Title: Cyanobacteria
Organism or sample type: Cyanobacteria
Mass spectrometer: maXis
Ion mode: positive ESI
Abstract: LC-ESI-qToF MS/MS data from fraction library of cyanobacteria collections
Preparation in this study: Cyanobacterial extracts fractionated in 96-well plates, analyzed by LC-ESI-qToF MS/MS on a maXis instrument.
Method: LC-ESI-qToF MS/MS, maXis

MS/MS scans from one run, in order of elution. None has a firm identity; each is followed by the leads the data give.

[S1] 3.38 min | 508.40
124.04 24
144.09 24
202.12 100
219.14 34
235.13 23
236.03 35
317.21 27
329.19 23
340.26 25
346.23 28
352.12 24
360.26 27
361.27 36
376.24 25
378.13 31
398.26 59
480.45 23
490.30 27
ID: Best ion formula, uncertain: C30H54NO5+.

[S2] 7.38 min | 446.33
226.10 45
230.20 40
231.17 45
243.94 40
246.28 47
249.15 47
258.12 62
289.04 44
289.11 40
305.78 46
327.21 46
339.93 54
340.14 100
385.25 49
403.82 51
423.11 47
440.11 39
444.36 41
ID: Best ion formula, uncertain: C27H44NO4+. This scan alone may not settle the call.

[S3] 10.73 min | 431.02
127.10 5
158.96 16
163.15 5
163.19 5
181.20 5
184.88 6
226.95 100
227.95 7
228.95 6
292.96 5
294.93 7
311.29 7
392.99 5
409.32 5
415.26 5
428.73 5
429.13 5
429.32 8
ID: Likely inorganic or metal-containing ion. This scan alone may not settle the call.

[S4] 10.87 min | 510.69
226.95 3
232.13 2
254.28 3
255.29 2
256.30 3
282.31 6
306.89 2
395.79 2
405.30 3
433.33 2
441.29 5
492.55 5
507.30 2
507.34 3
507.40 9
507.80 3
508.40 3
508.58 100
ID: Likely inorganic or metal-containing ion.

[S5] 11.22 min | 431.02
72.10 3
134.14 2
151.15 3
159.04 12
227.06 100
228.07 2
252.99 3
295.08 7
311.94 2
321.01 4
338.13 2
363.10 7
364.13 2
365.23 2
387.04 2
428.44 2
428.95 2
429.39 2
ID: Likely inorganic or metal-containing ion. This scan alone may not settle the call.

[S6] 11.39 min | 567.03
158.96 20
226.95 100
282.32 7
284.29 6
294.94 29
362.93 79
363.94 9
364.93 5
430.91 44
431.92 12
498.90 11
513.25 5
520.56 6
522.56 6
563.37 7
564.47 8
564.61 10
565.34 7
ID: Likely inorganic or metal-containing ion.

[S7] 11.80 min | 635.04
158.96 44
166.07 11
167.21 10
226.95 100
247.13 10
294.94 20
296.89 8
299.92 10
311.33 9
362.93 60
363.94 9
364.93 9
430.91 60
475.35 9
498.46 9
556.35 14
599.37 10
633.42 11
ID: Likely inorganic or metal-containing ion. This scan alone may not settle the call.

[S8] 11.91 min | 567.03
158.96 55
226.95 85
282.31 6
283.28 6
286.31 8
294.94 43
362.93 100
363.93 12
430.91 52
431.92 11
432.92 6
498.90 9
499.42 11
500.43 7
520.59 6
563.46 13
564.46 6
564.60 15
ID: Likely inorganic or metal-containing ion.

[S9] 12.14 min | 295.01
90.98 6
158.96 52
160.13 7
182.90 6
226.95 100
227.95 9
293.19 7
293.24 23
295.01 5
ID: Likely inorganic or metal-containing ion.

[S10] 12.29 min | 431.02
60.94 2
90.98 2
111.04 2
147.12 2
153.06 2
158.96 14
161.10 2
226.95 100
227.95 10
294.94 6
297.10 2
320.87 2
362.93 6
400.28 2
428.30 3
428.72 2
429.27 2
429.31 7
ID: Likely inorganic or metal-containing ion.

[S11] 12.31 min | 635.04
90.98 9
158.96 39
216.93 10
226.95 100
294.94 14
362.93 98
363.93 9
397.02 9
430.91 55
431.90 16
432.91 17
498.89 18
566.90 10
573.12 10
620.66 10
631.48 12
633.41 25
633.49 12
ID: Likely inorganic or metal-containing ion.

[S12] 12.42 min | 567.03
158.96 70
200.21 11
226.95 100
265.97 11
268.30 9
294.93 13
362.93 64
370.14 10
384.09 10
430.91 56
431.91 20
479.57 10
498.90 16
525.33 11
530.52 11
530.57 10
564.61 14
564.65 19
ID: Likely inorganic or metal-containing ion. This scan alone may not settle the call.
